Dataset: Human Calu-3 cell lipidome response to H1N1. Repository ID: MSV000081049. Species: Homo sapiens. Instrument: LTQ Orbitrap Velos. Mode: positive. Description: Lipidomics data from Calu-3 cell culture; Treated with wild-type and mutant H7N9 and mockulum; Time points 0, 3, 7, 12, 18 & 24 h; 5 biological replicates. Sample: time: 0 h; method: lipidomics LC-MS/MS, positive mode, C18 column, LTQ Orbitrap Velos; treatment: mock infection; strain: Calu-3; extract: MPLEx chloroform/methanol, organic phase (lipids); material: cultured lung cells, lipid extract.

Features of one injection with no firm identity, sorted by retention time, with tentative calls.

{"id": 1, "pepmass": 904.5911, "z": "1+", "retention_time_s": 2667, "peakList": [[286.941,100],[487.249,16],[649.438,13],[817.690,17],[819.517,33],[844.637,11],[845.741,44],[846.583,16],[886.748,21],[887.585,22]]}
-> Best ion formula, uncertain: C47H87NO13P+.

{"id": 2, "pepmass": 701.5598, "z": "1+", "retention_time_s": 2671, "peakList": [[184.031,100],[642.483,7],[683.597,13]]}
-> Best ion formula, uncertain: C39H78N2O6P+. A better scan would help confirm this. (p = 0.73)

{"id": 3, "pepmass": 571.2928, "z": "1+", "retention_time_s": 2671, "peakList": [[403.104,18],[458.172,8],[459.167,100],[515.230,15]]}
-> Tentatively Belfosdil, CCCCOP(=O)(CC(CCOc1ccccc1)CP(=O)(OCCCC)OCCCC)OCCCC (C27H50O7P2, [M+Na]+). (p = 0.57).
Structure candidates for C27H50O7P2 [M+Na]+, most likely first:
  Belfosdil, CCCCOP(=O)(CC(CCOc1ccccc1)CP(=O)(OCCCC)OCCCC)OCCCC (57%)
  other (43%)

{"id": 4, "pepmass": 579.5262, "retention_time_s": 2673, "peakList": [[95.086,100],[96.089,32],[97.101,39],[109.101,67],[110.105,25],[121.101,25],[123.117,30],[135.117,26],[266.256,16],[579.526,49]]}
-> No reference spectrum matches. Formula: undetermined. Small ions: 135.117 C10H15+, 123.117 C9H15+, 121.101 C9H13+, 109.101 C8H13+, 97.101 C7H13+, 95.086 C7H11+.

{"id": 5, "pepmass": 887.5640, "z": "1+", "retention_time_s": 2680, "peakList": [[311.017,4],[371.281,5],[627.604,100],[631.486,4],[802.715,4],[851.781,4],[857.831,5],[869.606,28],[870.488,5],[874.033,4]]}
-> Best ion formula, uncertain: C47H84O13P+. This ion alone may not settle the call.

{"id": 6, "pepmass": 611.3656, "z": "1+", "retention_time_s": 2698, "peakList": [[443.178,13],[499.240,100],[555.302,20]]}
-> Fragment formulas: 555.302 C36H44O3P+, 499.240 C32H36O3P+, 443.178 C28H28O3P+. Best ion formula, uncertain: C40H52O3P+. Likely class: Benzene and substituted derivatives. (p = 0.66).
Structure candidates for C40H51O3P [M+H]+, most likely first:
  CC(C)(C)c1ccc(OP(Oc2ccc(-c3ccccc3)cc2)Oc2ccc(C(C)(C)C)cc2C(C)(C)C)c(C(C)(C)C)c1 (in silico) (10%)
  other (90%)

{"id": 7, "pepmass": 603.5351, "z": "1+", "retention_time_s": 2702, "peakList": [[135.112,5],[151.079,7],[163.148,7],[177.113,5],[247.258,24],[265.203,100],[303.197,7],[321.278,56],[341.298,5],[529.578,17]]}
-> Peaks explained: 321.278 C21H37O2+, 303.197 C19H27O3+, 163.148 C12H19+. Best ion formula, uncertain: C39H71O4+.

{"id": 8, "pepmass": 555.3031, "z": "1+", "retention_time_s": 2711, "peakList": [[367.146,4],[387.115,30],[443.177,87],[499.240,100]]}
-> Main product ions: 499.240 C32H36O3P+, 443.177 C28H28O3P+, 387.115 C24H20O3P+. C36H44O3P+; most likely C36H43O3P as [M+H]+. No structure assigned. Likely class: Benzene and substituted derivatives. (p = 0.86)

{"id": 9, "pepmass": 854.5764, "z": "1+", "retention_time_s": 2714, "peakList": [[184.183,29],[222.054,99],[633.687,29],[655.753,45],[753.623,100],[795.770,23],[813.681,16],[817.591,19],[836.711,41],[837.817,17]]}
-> Best ion formula, uncertain: C43H85NO13P+. This ion alone may not settle the call. Some main peaks are unassigned, so the spectrum may be mixed.

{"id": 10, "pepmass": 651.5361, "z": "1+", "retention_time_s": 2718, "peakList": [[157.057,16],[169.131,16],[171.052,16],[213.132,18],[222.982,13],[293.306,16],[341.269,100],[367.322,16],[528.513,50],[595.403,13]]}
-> Composition C43H71O4+; not identified further. A better scan would help confirm this.

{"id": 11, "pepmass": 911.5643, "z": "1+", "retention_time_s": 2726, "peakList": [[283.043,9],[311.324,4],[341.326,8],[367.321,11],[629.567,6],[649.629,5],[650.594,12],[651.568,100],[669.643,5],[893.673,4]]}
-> Composition C49H84O13P+; not identified further. A better scan would help confirm this.

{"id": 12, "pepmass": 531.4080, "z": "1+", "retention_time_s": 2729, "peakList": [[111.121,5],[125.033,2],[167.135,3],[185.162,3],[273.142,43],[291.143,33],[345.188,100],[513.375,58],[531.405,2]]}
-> Best ion formula, uncertain: C30H59O5S+. A better scan would help confirm this. Some main peaks are unassigned, so the spectrum may be mixed.

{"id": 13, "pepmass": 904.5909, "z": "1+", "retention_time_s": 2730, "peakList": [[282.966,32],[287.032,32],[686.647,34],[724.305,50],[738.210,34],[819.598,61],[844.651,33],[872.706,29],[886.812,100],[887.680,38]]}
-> Best ion formula, uncertain: C47H87NO13P+. This ion alone may not settle the call.

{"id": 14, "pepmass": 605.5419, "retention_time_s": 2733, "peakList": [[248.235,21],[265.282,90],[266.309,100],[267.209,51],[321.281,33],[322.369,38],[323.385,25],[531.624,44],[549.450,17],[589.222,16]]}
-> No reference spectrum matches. Formula: undetermined.

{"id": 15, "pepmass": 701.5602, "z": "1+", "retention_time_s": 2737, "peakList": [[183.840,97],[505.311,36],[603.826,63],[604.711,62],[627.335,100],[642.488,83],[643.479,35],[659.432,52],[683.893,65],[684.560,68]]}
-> Best ion formula, uncertain: C39H78N2O6P+. A better scan would help confirm this.

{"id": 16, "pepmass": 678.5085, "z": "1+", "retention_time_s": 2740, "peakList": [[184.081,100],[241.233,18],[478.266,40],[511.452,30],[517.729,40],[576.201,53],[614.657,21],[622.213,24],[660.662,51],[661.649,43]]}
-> Composition C36H73NO8P+; not identified further.

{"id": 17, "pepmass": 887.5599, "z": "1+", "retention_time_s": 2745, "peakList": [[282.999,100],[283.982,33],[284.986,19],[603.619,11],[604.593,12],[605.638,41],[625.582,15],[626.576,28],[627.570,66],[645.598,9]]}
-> C45H85NaO13P+; most likely C45H85O13P as [M+Na]+. No structure assigned. Likely class: Glycerophospholipids. A better scan would help confirm this. (p = 0.93)

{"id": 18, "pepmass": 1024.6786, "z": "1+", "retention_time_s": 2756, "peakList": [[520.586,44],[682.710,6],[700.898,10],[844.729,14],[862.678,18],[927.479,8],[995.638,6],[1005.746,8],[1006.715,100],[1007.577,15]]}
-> Best ion formula, uncertain: C52H98NO18+. Some main peaks are unassigned, so the spectrum may be mixed.

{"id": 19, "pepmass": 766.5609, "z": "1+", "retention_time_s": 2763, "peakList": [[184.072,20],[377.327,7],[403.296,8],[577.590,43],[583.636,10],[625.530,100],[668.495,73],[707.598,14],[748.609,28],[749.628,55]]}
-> Best ion formula, uncertain: C40H81NO10P+.

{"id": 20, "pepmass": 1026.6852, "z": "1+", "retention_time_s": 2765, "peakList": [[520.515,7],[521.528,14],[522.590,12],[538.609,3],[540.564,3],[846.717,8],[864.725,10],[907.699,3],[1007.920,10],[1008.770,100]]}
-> Best ion formula, uncertain: C52H98NO18+. The selected precursor is its M+2 isotope peak.

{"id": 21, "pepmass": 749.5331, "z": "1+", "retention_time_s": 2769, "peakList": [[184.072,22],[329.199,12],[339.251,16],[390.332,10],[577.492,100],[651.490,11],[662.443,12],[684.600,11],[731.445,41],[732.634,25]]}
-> Best ion formula, uncertain: C40H78O10P+. This ion alone may not settle the call.

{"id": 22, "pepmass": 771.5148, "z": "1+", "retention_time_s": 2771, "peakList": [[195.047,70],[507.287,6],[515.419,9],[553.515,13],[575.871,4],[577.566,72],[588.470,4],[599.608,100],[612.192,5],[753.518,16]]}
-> Best ion formula, uncertain: C40H77NaO10P+. A better scan would help confirm this. Some main peaks are unassigned, so the spectrum may be mixed.

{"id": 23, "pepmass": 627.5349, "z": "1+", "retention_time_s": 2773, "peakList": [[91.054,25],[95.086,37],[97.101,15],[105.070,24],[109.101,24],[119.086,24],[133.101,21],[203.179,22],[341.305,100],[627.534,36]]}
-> Fragment formulas: 341.305 C21H41O3+, 119.086 C9H11+, 95.086 C7H11+, 91.054 C7H7+. Best ion formula, uncertain: C41H71O4+.

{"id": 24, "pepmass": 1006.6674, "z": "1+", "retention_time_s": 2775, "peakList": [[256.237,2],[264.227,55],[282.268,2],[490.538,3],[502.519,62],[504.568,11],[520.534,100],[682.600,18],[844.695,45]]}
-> Best ion formula, uncertain: C52H96NO17+. A better scan would help confirm this. Some main peaks are unassigned, so the spectrum may be mixed.

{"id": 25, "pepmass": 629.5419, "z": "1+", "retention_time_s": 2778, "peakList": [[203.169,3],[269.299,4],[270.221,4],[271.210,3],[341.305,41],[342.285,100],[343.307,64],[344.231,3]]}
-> Best ion formula, uncertain: C41H71O4+. The selected precursor is its M+2 isotope peak.

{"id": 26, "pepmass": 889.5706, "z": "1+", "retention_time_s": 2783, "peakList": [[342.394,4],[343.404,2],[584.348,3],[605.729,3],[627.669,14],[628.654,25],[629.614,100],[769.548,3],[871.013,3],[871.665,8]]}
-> Tentatively the lipid PI 38:4 (C47H83O13P, [M+H]+). The selected precursor is its M+2 isotope peak. (p = 0.51)

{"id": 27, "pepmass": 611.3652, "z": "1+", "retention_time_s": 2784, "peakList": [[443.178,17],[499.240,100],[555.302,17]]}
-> Main product ions: 555.302 C36H44O3P+, 499.240 C32H36O3P+, 443.178 C28H28O3P+. Best ion formula, uncertain: C40H52O3P+. Likely class: Benzene and substituted derivatives. (p = 0.66).
Structure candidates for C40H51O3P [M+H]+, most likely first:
  CC(C)(C)c1ccc(OP(Oc2ccc(-c3ccccc3)cc2)Oc2ccc(C(C)(C)C)cc2C(C)(C)C)c(C(C)(C)C)c1 (in silico) (10%)
  other (90%)

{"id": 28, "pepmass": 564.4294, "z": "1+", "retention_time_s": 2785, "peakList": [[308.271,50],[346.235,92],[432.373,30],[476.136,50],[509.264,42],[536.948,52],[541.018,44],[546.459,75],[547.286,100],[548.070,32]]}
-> Composition C30H62NO6S+; not identified further. A better scan would help confirm this.

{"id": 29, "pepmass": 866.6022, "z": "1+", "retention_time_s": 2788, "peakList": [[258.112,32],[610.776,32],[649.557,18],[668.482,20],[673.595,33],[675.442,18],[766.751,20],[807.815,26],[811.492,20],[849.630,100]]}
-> Best ion formula, uncertain: C47H85N3O9P+. This ion alone may not settle the call. Some main peaks are unassigned, so the spectrum may be mixed.

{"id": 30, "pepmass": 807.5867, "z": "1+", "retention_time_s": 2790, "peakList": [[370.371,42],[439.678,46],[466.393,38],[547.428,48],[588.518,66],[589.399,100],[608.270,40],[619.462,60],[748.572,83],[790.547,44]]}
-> Best ion formula, uncertain: C42H84N2O10P+. A better scan would help confirm this.

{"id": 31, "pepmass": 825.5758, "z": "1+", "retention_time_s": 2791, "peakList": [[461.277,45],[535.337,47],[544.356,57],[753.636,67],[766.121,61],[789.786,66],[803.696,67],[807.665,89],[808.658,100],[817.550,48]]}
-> Best ion formula, uncertain: C45H82N2O9P+. A better scan would help confirm this.

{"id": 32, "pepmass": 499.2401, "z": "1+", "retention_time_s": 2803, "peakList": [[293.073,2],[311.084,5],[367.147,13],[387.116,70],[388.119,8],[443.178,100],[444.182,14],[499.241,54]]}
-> Best ion formula, uncertain: C32H36O3P+. (p = 0.73)

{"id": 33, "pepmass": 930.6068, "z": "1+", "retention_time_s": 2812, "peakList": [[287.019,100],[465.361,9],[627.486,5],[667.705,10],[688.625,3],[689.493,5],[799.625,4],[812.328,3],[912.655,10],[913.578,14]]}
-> Best ion formula, uncertain: C49H89NO13P+. This ion alone may not settle the call. (p = 0.66)

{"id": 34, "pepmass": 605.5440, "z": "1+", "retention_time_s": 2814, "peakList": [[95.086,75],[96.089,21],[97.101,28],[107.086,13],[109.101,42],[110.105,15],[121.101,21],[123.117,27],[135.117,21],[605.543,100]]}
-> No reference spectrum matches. Formula: undetermined. Small ions: 135.117 C10H15+, 123.117 C9H15+, 121.101 C9H13+, 109.101 C8H13+, 107.086 C8H11+, 97.101 C7H13+, 95.086 C7H11+.
